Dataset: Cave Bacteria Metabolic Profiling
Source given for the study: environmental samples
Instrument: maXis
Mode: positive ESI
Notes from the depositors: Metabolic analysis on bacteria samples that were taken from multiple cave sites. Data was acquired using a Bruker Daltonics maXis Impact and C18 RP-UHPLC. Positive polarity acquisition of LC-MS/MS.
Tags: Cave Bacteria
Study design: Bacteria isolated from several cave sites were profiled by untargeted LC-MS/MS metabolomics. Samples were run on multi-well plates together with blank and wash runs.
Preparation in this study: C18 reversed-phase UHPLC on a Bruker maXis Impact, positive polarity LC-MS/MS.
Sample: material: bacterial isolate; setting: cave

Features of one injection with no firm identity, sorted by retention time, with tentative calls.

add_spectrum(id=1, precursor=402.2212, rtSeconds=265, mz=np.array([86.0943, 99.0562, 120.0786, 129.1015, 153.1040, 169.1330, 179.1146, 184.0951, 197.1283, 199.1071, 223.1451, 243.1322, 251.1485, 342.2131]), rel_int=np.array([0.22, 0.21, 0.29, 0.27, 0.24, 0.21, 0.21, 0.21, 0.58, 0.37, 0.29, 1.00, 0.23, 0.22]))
Likely formula C18H31N3O7 ([M+H]+, ion C18H32N3O7+). Class: Carboxylic acids and derivatives. A better scan would help confirm this. Estimated probability 0.88.

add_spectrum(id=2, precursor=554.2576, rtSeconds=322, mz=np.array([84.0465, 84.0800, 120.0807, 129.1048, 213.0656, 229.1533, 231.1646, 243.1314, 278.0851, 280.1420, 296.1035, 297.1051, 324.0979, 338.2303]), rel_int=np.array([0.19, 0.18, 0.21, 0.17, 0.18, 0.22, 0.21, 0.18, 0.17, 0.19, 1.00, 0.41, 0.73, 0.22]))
Small ions: 84.0800 C5H10N+.

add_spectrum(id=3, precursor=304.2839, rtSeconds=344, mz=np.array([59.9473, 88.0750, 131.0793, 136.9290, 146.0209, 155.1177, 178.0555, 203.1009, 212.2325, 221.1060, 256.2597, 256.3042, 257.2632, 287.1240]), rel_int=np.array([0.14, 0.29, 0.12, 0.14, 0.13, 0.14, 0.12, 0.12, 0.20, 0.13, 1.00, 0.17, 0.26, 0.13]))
Small ions: 88.0750 C4H10NO+.

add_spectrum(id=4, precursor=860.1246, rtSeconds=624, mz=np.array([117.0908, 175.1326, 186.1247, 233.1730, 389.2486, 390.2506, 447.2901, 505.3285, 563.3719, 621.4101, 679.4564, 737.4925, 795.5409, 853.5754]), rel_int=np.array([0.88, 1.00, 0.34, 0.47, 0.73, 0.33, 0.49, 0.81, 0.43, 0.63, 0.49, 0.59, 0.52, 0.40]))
Not annotated.

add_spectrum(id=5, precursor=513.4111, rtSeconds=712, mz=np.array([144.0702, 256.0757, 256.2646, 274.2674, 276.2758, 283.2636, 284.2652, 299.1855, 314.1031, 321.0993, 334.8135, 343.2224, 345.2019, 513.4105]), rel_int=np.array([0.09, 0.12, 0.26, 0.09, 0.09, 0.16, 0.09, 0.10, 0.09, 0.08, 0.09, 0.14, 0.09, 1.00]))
Unassigned.
